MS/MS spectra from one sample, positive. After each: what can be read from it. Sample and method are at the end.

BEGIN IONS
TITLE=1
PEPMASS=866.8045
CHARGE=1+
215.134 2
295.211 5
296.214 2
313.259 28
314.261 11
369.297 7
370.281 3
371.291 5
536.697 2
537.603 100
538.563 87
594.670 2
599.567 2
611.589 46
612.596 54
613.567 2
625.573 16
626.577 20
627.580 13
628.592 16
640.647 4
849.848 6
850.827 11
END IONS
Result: Ion formula probably C54H106NO6+. What was isolated is the M+2 isotope of that ion. It comes off at 71.7 min.

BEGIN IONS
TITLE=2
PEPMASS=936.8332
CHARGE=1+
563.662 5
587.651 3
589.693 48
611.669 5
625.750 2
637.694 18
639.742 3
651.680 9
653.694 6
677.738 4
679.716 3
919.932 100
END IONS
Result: Ion formula probably C61H110NO5+. This scan alone may not settle the call. It comes off at 71.8 min.

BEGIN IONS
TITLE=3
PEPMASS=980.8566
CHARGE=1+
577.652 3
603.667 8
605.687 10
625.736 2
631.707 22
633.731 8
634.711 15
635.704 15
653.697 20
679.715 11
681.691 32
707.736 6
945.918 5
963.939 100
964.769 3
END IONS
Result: Ion formula probably C63H114NO6+. This scan alone may not settle the call. It comes off at 71.8 min.

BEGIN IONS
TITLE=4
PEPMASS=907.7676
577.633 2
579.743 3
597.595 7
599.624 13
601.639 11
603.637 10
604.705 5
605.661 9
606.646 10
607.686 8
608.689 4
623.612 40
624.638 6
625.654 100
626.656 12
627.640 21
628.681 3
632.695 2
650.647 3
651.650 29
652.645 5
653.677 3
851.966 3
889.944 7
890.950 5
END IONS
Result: Ion formula C57H104NaO6+; adduct and structure open. This scan alone may not settle the call. It comes off at 71.5 min.

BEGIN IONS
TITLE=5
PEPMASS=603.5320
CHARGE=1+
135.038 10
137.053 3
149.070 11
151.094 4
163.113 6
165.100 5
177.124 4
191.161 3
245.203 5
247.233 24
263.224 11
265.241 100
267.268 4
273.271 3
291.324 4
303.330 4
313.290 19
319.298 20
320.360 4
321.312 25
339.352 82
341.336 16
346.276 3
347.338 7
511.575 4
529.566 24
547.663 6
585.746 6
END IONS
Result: Ion formula C39H71O4+; adduct and structure open. This scan alone may not settle the call. It comes off at 71.5 min.

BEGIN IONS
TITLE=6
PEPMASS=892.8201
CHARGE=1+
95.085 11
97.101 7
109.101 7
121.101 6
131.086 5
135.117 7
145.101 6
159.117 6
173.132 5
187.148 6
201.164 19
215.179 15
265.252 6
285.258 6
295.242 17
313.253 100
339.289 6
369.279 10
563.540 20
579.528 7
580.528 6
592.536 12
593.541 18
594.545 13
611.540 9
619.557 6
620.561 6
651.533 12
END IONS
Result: Ion formula probably C56H108NO6+. It comes off at 71.7 min.

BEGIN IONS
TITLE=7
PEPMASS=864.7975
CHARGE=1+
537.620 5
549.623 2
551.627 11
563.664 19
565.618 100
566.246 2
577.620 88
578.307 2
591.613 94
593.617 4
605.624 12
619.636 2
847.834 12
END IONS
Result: Ion formula C54H106NO6+; adduct and structure open. This scan alone may not settle the call. It comes off at 71.5 min.

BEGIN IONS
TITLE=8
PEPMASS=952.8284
293.319 3
311.257 6 C19H35O3+
313.260 5
341.334 4
605.655 80
607.608 100 C43H77N+•
608.286 3
623.560 3
631.694 3
633.655 4
651.572 35 C44H75O3+
653.595 12
679.607 4
917.827 3
935.834 49 C61H109NO5+•
END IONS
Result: Ion formula C61H110NO6+; adduct and structure open. Class: Glycerolipids. This scan alone may not settle the call. Estimated probability 0.98. It comes off at 71.6 min.

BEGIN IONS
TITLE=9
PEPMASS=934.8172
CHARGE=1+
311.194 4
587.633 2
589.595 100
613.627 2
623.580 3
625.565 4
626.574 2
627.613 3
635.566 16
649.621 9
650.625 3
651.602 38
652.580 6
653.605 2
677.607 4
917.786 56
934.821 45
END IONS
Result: Ion formula probably C61H108NO5+. This scan alone may not settle the call. It comes off at 71.5 min.

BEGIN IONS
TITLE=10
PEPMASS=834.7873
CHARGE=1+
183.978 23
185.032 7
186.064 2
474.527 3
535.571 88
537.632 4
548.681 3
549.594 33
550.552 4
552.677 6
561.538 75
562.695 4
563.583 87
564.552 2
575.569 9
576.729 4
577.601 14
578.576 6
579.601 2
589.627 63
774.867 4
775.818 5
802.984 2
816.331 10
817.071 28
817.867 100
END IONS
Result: Ion formula probably C53H104NO5+. It comes off at 71.7 min.

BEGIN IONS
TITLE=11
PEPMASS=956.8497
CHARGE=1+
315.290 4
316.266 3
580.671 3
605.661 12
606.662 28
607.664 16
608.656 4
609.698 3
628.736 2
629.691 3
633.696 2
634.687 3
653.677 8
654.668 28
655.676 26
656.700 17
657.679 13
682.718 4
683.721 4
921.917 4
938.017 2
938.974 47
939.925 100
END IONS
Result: Ion formula probably C61H112NO6+. What was isolated is the M+2 isotope of that ion. It comes off at 71.8 min.

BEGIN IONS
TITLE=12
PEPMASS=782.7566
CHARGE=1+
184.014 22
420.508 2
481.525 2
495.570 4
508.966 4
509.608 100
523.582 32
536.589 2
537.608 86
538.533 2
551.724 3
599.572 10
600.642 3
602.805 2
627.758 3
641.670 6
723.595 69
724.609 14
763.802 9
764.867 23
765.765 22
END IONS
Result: Ion formula probably C49H100NO5+. This scan alone may not settle the call. It comes off at 71.7 min.

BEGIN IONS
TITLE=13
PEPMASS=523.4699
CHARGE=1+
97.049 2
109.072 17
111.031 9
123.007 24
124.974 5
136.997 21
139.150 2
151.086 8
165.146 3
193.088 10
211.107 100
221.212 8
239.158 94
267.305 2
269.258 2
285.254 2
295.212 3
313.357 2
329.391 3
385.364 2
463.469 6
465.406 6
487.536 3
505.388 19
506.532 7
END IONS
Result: Ion formula C33H63O4+; adduct and structure open. This scan alone may not settle the call. It comes off at 71.8 min.

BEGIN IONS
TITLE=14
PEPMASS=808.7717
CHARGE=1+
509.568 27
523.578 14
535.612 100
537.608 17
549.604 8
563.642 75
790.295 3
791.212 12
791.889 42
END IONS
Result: Ion formula probably C51H102NO5+. This scan alone may not settle the call. It comes off at 71.7 min.

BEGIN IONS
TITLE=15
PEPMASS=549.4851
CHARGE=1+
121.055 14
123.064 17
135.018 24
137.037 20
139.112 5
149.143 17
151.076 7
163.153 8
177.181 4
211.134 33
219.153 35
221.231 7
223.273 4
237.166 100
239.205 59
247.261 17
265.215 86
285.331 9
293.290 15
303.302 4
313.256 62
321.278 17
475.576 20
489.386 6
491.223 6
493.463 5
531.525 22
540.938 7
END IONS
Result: Ion formula C35H65O4+; adduct and structure open. This scan alone may not settle the call. It comes off at 71.8 min.

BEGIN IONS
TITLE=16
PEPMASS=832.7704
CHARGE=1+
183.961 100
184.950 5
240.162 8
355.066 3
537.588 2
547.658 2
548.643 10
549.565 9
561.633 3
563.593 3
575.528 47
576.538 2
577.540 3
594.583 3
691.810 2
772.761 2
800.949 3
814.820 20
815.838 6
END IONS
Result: Ion formula probably C53H102NO5+. This scan alone may not settle the call. Some main peaks are unassigned, so the spectrum may be mixed. It comes off at 71.6 min.

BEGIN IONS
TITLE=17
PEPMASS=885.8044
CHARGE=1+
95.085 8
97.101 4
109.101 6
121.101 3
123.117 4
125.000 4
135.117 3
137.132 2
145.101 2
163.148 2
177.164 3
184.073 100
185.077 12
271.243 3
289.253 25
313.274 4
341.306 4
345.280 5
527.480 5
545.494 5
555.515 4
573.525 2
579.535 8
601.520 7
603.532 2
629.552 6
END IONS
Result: By mass alone: 109.101 C8H13+, 95.085 C7H11+. It comes off at 71.6 min.

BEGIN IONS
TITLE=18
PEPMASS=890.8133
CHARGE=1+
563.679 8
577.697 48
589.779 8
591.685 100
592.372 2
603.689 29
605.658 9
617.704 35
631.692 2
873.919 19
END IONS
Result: Ion formula C56H108NO6+; adduct and structure open. This scan alone may not settle the call. It comes off at 71.5 min.

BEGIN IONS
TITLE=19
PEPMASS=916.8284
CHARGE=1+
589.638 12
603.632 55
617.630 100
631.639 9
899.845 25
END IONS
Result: Ion formula probably C58H110NO6+. It comes off at 71.6 min.

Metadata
Organism: Homo sapiens
MS platform: LTQ Orbitrap Velos
Run details: treatment: icMERS-CoV infection; method: lipidomics, positive mode; material: Calu-3 2B4 cells; time: 0 hours
Study: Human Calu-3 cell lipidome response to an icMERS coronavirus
